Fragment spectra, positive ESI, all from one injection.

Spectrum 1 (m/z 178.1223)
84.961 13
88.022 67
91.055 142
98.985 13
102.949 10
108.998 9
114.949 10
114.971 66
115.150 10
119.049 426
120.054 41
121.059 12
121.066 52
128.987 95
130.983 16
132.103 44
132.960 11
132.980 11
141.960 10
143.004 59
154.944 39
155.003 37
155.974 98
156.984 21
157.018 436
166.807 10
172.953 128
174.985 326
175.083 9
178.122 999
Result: Tentative composition C11H16NO+. A better scan would help confirm this. It comes off at 0.5 min.

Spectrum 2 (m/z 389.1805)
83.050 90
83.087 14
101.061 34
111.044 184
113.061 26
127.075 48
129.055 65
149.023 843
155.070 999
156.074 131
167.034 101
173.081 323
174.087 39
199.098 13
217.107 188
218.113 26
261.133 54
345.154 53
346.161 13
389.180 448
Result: Tentatively 1,4,7,14,17-pentaoxacyclotricosane-8,13,18,23-tetrone, O=C1CCCCC(=O)OCCOC(=O)CCCCC(=O)OCCOCCO1 (C18H28O9, [M+H]+). Estimated probability 0.65. It comes off at 0.5 min.
Peak formulas, by exact mass: 83.050 = C5H7O+ | 111.044 = C6H7O2+ | 127.075 = C7H11O2+ | 129.055 = C6H9O3+ | 149.023 = C8H5O3+ | 155.070 = C8H11O3+ | 167.034 = C8H7O4+ | 173.081 = C8H13O4+ | 217.107 = C10H17O5+ | 261.133 = C12H21O6+ | 345.154 = C16H25O8+ (loss of C2H4O) | 389.180 = C18H29O9+ precursor
Ranked candidates for C18H28O9 [M+H]+: 1,4,7,14,17-pentaoxacyclotricosane-8,13,18,23-tetrone, O=C1CCCCC(=O)OCCOC(=O)CCCCC(=O)OCCOCCO1: 0.65 | not listed: 0.35

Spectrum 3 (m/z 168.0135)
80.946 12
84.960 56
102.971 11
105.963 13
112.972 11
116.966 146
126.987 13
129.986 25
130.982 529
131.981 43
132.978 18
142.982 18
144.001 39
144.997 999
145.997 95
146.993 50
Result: Reads as inorganic or metal-containing ion. A better scan would help confirm this. Estimated probability 0.78. It comes off at 0.5 min.

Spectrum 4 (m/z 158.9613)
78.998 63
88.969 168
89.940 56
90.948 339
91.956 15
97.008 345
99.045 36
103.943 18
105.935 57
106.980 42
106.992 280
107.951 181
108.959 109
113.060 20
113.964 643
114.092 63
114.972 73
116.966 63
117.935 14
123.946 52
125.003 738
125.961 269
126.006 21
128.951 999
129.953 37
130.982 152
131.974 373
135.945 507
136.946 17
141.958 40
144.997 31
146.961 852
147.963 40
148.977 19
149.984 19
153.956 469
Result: Reads as inorganic or metal-containing ion. Estimated probability 0.80. It comes off at 0.5 min.

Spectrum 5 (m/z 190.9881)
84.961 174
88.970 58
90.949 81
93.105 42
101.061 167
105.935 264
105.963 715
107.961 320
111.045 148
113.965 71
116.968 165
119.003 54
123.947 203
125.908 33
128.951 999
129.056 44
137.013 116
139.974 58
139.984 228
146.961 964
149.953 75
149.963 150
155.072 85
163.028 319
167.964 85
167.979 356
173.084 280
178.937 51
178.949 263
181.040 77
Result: Reads as inorganic or metal-containing ion. Estimated probability 0.80. It comes off at 0.5 min.

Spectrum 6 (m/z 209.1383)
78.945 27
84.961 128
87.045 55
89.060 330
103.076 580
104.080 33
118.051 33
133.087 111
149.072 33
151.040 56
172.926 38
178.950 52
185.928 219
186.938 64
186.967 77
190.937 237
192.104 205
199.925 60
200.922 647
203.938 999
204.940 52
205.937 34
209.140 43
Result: Composition C9H21O5+; not identified further. Some main peaks are unassigned, so the spectrum may be mixed. It comes off at 0.5 min.

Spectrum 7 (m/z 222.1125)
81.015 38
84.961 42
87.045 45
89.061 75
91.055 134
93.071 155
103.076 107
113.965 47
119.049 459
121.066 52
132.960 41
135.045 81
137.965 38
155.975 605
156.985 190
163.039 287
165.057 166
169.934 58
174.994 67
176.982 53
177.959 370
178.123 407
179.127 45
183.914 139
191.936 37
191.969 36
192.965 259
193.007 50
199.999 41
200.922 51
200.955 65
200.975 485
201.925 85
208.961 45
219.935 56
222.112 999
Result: Composition C12H16NO3+; not identified further. It comes off at 0.5 min.

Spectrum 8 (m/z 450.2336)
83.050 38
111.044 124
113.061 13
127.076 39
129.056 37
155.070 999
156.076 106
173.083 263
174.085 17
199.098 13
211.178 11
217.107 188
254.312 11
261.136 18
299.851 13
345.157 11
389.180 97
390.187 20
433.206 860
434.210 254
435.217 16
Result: Likely 1,4,7,14,17,20-hexaoxacyclohexacosane-8,13,21,26-tetrone, O=C1CCCCC(=O)OCCOCCOC(=O)CCCCC(=O)OCCOCCO1 (C20H32O10, [M+NH4]+). Estimated probability 0.74. It comes off at 0.6 min.
Peak formulas, by exact mass: 111.044 = C6H7O2+ | 155.070 = C8H11O3+ | 173.083 = C8H13O4+ | 217.107 = C10H17O5+ | 389.180 = C18H29O9+ (loss of C2H7NO) | 433.206 = C20H33O10+ (loss of NH3)
Ranked candidates for C20H32O10 [M+NH4]+: 1,4,7,14,17,20-hexaoxacyclohexacosane-8,13,21,26-tetrone, O=C1CCCCC(=O)OCCOCCOC(=O)CCCCC(=O)OCCOCCO1: 0.74 | not listed: 0.26

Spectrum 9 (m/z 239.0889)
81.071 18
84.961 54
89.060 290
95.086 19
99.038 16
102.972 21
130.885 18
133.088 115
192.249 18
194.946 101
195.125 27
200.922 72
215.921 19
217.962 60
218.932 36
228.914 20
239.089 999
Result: Tentatively Lactone G (AA-DEG), O=C1CCCCC(=O)OCCOCCO1 (C10H16O5, [M+Na]+). This ion alone may not settle the call. Estimated probability 0.58. It comes off at 0.6 min.
Peak formulas, by exact mass: 81.071 = C6H9+ | 89.060 = C4H9O2+ | 95.086 = C7H11+ | 133.088 = C6H13O3+ | 239.089 = C10H16NaO5+ precursor

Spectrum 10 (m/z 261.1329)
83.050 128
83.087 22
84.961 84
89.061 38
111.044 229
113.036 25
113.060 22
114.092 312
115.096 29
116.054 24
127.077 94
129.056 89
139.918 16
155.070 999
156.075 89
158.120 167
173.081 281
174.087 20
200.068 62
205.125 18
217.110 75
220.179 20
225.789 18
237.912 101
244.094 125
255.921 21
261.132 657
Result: Reads as magnesium adduct ion (MgC12H19N3O2+). Estimated probability 0.65. It comes off at 0.6 min.

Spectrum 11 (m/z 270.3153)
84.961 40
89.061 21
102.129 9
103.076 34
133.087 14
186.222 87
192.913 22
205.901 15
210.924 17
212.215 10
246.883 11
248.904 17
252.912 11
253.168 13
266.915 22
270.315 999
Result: Tentative composition C18H40N+. It comes off at 0.6 min.

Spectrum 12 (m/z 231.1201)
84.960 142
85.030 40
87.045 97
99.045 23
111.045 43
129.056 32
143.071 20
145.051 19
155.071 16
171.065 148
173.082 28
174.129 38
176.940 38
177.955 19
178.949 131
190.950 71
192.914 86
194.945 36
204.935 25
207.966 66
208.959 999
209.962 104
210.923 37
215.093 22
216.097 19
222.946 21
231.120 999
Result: Tentative composition C9H20NaO5+. This ion alone may not settle the call. It comes off at 0.6 min.

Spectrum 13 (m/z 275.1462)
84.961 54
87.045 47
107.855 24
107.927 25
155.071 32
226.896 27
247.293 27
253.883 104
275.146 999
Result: Composition C11H24NaO6+; not identified further. This ion alone may not settle the call. It comes off at 0.6 min.

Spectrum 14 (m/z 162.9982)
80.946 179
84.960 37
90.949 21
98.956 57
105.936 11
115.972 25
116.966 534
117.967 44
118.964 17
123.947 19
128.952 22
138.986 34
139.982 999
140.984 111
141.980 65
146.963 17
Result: Reads as inorganic or metal-containing ion. Estimated probability 0.80. It comes off at 0.6 min.

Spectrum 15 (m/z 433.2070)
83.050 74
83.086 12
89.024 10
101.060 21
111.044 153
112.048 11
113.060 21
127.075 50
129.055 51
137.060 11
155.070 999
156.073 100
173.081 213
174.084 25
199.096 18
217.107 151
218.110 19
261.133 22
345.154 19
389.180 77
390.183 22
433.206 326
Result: Tentatively 1,4,7,14,17,20-hexaoxacyclohexacosane-8,13,21,26-tetrone, O=C1CCCCC(=O)OCCOCCOC(=O)CCCCC(=O)OCCOCCO1 (C20H32O10, [M+H]+). Estimated probability 0.67. It comes off at 0.6 min.
Peak formulas, by exact mass: 83.050 = C5H7O+ | 111.044 = C6H7O2+ | 127.075 = C7H11O2+ | 129.055 = C6H9O3+ | 155.070 = C8H11O3+ | 173.081 = C8H13O4+ | 217.107 = C10H17O5+ | 389.180 = C18H29O9+ (loss of C2H4O) | 433.206 = C20H33O10+ precursor
Ranked candidates for C20H32O10 [M+H]+: 1,4,7,14,17,20-hexaoxacyclohexacosane-8,13,21,26-tetrone, O=C1CCCCC(=O)OCCOCCOC(=O)CCCCC(=O)OCCOCCO1: 0.67 | not listed: 0.33

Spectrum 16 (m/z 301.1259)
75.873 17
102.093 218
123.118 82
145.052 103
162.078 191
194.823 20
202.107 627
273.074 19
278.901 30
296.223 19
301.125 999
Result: Fragments with one fitting formula: 123.118 C9H15+. It comes off at 0.6 min.

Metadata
Organism or sample type: Homo sapiens
Mass spectrometer: Q Exactive
Preparation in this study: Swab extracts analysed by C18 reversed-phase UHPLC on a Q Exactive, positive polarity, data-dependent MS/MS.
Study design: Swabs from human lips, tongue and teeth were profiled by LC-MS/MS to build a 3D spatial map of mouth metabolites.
Material: mouth swab
Method: C18 RP-UHPLC, Q Exactive, positive mode
Title: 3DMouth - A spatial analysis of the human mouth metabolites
